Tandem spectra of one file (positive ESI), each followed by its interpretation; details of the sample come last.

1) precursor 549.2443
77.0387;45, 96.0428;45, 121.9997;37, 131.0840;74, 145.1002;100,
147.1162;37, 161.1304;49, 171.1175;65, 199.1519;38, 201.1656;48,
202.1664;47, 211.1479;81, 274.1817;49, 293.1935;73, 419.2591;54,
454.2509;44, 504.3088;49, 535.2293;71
Small ions: 147.1162 C11H15+, 145.1002 C11H13+, 77.0387 C6H5+. It comes off at 56 s.

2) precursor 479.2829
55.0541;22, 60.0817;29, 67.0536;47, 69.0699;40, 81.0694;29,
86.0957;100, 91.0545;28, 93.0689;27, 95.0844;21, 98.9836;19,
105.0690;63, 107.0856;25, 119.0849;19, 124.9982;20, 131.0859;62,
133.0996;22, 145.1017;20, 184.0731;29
Small ions: 145.1017 C11H13+, 131.0859 C10H11+, 119.0849 C9H11+, 107.0856 C8H11+, 105.0690 C8H9+, 95.0844 C7H11+, 93.0689 C7H9+, 91.0545 C7H7+, 86.0957 C5H12N+, 81.0694 C6H9+, 69.0699 C5H9+, 67.0536 C5H7+, 55.0541 C4H7+. Possible markers: 91.0545 (benzyl or tropylium). It comes off at 57 s.

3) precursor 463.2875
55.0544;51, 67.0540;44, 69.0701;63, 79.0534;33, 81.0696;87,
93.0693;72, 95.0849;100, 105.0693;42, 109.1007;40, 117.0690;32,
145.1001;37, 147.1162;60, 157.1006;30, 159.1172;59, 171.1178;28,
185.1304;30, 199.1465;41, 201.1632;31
Small ions: 159.1172 C12H15+, 157.1006 C12H13+, 147.1162 C11H15+, 145.1001 C11H13+, 117.0690 C9H9+, 109.1007 C8H13+, 105.0693 C8H9+, 95.0849 C7H11+, 93.0693 C7H9+, 81.0696 C6H9+, 79.0534 C6H7+, 69.0701 C5H9+, 67.0540 C5H7+, 55.0544 C4H7+. It comes off at 60 s.

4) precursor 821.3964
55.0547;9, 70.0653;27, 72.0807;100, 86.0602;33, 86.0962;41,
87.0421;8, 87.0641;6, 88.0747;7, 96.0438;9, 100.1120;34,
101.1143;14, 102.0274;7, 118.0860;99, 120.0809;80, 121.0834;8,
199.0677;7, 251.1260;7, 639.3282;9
Small ions: 120.0809 C8H10N+, 118.0860 C5H12NO2+, 100.1120 C6H14N+, 88.0747 C4H10NO+, 86.0962 C5H12N+, 86.0602 C4H8NO+, 72.0807 C4H10N+, 70.0653 C4H8N+, 55.0547 C4H7+. Possible markers: 120.0809 (phenylalanine immonium), 86.0962 (leucine or isoleucine immonium), 70.0653 (proline immonium). It comes off at 68 s.

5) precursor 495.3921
104.1075;34 = C5H14NO+, 105.1100;3, 117.0702;6 = C9H9+, 124.9999;3, 133.0844;7,
147.1002;5, 184.0734;100 = C5H15NO4P+, 185.0742;6, 186.0773;7, 201.1246;5,
281.0591;3, 282.0639;3, 315.2854;4, 338.9832;5, 372.8469;6,
450.1776;4, 463.3134;3, 495.3944;8 = precursor
Best ion formula, uncertain: C25H56N2O5P+. It comes off at 83 s.

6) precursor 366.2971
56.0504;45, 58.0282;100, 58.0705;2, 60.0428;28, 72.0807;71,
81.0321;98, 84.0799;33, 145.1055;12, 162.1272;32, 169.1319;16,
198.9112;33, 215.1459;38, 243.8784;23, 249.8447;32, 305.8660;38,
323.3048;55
Ion formula C20H41NNaO3+; adduct and structure open. Another ion of the same compound would help confirm this. It comes off at 114 s.

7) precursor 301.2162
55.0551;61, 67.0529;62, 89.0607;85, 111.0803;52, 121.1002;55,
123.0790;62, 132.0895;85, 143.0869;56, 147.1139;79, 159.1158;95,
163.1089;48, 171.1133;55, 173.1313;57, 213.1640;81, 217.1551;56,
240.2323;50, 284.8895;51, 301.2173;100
Ion formula C20H29O2+; adduct and structure open. It comes off at 115 s.

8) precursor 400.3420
85.0280;100 = C4H5O2+, 86.0297;8, 86.1032;6, 88.0753;5 = C4H10NO+, 89.0574;8,
91.0524;4, 103.0375;5, 112.1211;3, 199.1495;2, 299.1387;3,
328.1765;3, 341.2690;20 = C20H37O4+, 342.2673;7, 367.1846;2, 400.3421;51 = precursor
Ion formula C23H46NO4+; adduct and structure open. This scan alone may not settle the call. It comes off at 135 s.

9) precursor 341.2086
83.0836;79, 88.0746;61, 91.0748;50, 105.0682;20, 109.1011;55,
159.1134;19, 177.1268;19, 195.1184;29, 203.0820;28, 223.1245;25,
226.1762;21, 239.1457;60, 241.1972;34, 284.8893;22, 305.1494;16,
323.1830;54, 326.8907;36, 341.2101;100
Small ions: 109.1011 C8H13+, 91.0748 C4H11O2+, 88.0746 C4H10NO+. It comes off at 153 s.

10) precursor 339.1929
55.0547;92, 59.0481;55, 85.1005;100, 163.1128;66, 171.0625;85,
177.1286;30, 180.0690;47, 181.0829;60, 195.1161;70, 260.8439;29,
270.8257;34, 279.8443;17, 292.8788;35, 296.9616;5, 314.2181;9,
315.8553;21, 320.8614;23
Best ion formula, uncertain: C20H28NaO3+. This scan alone may not settle the call. It comes off at 159 s.

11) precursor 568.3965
98.9851;16, 104.1066;64 = C5H14NO+, 184.0734;87 = C5H15NO4P+, 281.1187;7, 300.9053;6,
324.8853;9, 410.9882;8, 421.2451;3, 495.0822;5, 495.1851;7,
517.3088;4, 524.2695;8, 524.8367;5, 550.7776;5, 550.9697;3,
551.3885;12, 551.5589;3, 568.3943;100 = precursor
Likely formula C28H58NO8P ([M+H]+, ion C28H59NO8P+). Class: Glycerophospholipids. It comes off at 172 s.
Chance of each structure: 8% CCCCCCCCCCCCCCCCOCC(COP(=O)(O)OCC[N+](C)(C)C)OCCCC(=O)O as [M]+; 4% CCCCCCCCCCOCC(COP(=O)([O-])OCC[N+](C)(C)C)OCCCCCCCCCC(=O)O as [M+H]+ (in silico); 3% CCCCCCCCCCCCCCCCCCCC(=O)C(OP(=O)([O-])OCC[N+](C)(C)C)C(CO)OO as [M+H]+; 3% CCCCCCCCCCCCCCCCCCOCC(COP(=O)(O)OCC[N+](C)(C)C)OC(=O)OC as [M]+; 82% not listed

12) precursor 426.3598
55.0543;12 = C4H7+, 57.0332;8 = C3H5O+, 57.0689;20 = C4H9+, 60.0808;8 = C3H10N+, 74.0616;7,
83.0488;7 = C5H7O+, 83.0842;21, 85.0284;100 = C4H5O2+, 93.0682;8, 95.0848;9 = C7H11+,
147.1140;10, 159.0553;7, 215.1234;7, 216.1367;7 = C14H18NO+, 237.1635;8,
251.8572;8, 288.1153;8, 349.1709;9
Best ion formula, uncertain: C25H48NO4+. Class: Fatty Acyls. It comes off at 200 s.

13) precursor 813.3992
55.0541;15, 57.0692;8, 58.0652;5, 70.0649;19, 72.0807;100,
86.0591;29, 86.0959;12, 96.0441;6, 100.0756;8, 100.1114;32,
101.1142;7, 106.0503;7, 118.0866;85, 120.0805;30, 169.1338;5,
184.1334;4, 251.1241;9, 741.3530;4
Small ions: 169.1338 C9H17N2O+, 120.0805 C8H10N+, 118.0866 C5H12NO2+, 106.0503 C3H8NO3+, 100.1114 C6H14N+, 100.0756 C5H10NO+, 86.0959 C5H12N+, 86.0591 C4H8NO+, 72.0807 C4H10N+, 70.0649 C4H8N+, 58.0652 C3H8N+, 57.0692 C4H9+, 55.0541 C4H7+. Possible markers: 120.0805 (phenylalanine immonium), 70.0649 (proline immonium). It comes off at 200 s.

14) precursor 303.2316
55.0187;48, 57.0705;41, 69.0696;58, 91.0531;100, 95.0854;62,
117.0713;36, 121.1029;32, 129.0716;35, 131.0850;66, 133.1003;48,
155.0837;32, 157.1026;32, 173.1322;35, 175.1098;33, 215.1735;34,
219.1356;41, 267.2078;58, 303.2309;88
Ion formula C20H31O2+; adduct and structure open. It comes off at 232 s.

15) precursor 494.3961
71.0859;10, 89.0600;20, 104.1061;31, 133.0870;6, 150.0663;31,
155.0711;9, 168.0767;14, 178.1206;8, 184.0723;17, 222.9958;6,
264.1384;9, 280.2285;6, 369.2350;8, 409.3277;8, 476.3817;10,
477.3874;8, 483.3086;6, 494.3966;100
Best ion formula, uncertain: C26H57NO5P+. This scan alone may not settle the call. It comes off at 283 s.

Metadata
Organism: Tunicata
Mass spectrometer: 6545 Q-TOF LC/MS
Preparation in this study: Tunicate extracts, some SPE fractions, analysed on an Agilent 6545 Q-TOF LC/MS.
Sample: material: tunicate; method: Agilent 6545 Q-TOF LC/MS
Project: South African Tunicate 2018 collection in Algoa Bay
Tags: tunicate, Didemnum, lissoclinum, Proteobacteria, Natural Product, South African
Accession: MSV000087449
